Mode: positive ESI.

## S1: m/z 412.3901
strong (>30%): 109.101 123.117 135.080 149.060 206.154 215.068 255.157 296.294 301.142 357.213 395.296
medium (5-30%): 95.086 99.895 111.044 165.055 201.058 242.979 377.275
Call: Fragments with one fitting formula: 123.117 C9H15+, 111.044 C6H7O2+, 109.101 C8H13+, 95.086 C7H11+. Formula: undetermined. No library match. Observed at 21.6 min.

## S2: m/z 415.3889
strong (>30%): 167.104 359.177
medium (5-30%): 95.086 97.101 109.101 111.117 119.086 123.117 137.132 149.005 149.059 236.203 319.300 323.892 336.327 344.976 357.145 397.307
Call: Fragments with one fitting formula: 137.132 C10H17+, 123.117 C9H15+, 119.086 C9H11+, 111.117 C8H15+, 109.101 C8H13+, 97.101 C7H13+, 95.086 C7H11+. Formula: undetermined. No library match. Observed at 21.8 min.

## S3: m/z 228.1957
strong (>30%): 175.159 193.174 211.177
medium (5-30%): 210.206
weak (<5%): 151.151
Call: Ion formula C13H26NO2+; adduct and structure open. This scan alone may not settle the call. Some main peaks are unassigned, so the spectrum may be mixed. Observed at 21.8 min.

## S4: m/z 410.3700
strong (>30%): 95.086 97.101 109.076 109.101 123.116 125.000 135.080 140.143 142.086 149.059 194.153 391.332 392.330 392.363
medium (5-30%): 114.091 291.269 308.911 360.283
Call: Fragments with one fitting formula: 140.143 C9H18N+, 123.116 C9H15+, 109.101 C8H13+, 109.076 C6H9N2+, 97.101 C7H13+, 95.086 C7H11+. Formula: undetermined. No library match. Observed at 21.8 min.

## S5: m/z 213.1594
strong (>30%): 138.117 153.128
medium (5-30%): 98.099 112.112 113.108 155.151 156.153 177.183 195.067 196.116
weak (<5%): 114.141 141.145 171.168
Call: Ion formula probably C11H21N2O2+. Some main peaks are unassigned, so the spectrum may be mixed. Observed at 21.9 min.

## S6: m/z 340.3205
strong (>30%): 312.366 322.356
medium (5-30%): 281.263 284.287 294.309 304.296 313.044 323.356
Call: Ion formula C21H42NO2+; adduct and structure open. This scan alone may not settle the call. Some main peaks are unassigned, so the spectrum may be mixed. Observed at 22.0 min.

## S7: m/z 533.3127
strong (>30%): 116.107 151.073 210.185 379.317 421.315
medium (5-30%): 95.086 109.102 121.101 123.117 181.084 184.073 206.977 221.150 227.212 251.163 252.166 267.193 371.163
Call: Fragments with one fitting formula: 123.117 C9H15+, 121.101 C9H13+, 109.102 C8H13+, 95.086 C7H11+. Formula: undetermined. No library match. Observed at 22.0 min.

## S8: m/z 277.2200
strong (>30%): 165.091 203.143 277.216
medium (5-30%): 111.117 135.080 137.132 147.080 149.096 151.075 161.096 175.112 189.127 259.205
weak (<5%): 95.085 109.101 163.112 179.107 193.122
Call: Formula: undetermined. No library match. Observed at 22.4 min.

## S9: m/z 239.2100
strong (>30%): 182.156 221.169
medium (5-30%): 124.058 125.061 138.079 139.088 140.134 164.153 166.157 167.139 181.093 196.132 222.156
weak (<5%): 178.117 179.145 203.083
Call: Ion formula C14H27N2O+; adduct and structure open. This scan alone may not settle the call. Some main peaks are unassigned, so the spectrum may be mixed. Observed at 22.7 min.

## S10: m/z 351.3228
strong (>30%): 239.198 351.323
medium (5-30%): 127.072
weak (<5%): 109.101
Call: Ion C19H39N6+, likely [M+H]+ of C19H38N6; structure open. Estimated probability 0.80. Observed at 23.1 min.
Ranked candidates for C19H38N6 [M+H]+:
  CC(C)(C)CC(C)(C)Nc1nc(N)nc(NC(C)(C)CC(C)(C)C)n1 (in silico), p=18%
  none of these, p=82%

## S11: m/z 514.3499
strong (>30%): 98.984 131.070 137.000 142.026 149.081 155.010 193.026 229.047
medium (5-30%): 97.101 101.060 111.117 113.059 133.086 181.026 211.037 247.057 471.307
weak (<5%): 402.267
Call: Ion formula probably C24H53NO8P+. Estimated probability 0.77. Observed at 23.1 min.

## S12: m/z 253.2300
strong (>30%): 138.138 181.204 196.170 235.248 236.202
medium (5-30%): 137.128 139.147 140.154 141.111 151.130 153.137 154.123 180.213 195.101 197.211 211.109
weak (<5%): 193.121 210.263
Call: Formula: undetermined. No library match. Observed at 23.2 min.

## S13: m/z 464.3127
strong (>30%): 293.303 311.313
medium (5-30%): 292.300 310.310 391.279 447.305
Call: Ion formula C23H47NO6P+; adduct and structure open. Observed at 23.3 min.

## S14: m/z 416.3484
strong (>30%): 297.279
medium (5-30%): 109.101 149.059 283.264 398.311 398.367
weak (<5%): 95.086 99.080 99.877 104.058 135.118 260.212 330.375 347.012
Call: Fragments with one fitting formula: 109.101 C8H13+. Tentative formulas, best first: C22H46N3O4+ (score 0.34, explains 73%). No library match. Observed at 23.4 min.

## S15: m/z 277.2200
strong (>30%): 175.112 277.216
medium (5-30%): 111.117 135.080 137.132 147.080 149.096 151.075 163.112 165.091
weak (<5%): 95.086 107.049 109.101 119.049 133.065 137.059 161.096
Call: Formula: undetermined. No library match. Observed at 23.4 min.

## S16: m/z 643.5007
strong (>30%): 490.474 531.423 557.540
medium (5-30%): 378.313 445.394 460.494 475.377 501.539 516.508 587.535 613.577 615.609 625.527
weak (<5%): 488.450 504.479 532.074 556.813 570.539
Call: Likely inorganic or metal-containing ion. This scan alone may not settle the call. Estimated probability 0.78. Observed at 23.5 min.

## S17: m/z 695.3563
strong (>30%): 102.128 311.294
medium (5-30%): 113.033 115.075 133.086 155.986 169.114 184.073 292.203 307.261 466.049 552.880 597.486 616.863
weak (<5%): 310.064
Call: Ion formula probably C35H57N2O8P2+. Another ion of the same compound would help confirm this. Estimated probability 0.56. Observed at 23.9 min.

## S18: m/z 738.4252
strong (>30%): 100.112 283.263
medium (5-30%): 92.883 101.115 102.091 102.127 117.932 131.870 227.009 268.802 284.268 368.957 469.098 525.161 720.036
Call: Fragments with one fitting formula: 102.127 C6H16N+, 100.112 C6H14N+. Formula: undetermined. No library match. Observed at 24.1 min.

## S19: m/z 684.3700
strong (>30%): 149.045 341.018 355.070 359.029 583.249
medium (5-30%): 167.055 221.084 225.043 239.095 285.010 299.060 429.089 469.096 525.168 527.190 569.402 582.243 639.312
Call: Likely siloxane background ion. Estimated probability 0.95. Observed at 24.1 min.

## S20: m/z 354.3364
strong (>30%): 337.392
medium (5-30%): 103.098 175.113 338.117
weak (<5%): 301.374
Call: Ion formula probably C22H44NO2+. This scan alone may not settle the call. Some main peaks are unassigned, so the spectrum may be mixed. Observed at 24.3 min.

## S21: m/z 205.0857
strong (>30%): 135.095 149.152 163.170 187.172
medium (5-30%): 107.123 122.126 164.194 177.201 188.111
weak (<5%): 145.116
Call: Ion formula C12H13O3+; adduct and structure open. This scan alone may not settle the call. Some main peaks are unassigned, so the spectrum may be mixed. Observed at 24.4 min.

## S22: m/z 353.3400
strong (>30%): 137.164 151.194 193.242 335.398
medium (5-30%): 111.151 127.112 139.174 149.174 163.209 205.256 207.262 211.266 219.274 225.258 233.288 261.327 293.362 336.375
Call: Ion formula C23H45O2+; adduct and structure open. This scan alone may not settle the call. Some main peaks are unassigned, so the spectrum may be mixed. Observed at 24.6 min.

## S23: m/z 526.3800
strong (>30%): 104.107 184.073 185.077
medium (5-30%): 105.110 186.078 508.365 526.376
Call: Ion formula probably C26H55NO7P+. The selected precursor is its M+2 isotope peak. Estimated probability 0.66. Observed at 24.7 min.

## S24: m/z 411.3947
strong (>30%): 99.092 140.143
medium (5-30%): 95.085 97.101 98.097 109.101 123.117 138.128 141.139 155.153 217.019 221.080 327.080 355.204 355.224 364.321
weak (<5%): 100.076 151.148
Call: Fragments with one fitting formula: 155.153 C9H19N2+, 140.143 C9H18N+, 123.117 C9H15+, 109.101 C8H13+, 99.092 C5H11N2+, 98.097 C6H12N+, 97.101 C7H13+, 95.085 C7H11+. Tentative formulas, best first: C25H51N2O2+ (score 0.79, explains 69%). The first would be C25H50N2O2 as [M+H]+. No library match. Observed at 24.7 min.

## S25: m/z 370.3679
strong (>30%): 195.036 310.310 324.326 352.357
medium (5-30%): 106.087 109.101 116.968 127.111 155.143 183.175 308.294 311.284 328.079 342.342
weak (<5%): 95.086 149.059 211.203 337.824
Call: Neutral losses: H2O to 352.357, C2H6O to 324.326. Ion formula probably C23H48NO2+. Estimated probability 0.68. Observed at 24.7 min.

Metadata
Organism or sample type: Homo sapiens
Mass spectrometer: LTQ Orbitrap Velos
Sample: method: lipidomics LC-MS/MS positive mode, HSS T3 column, LTQ Orbitrap Velos; material: primary human airway epithelial cells; time: 0 h; treatment: icMERS-CoV infection
Study: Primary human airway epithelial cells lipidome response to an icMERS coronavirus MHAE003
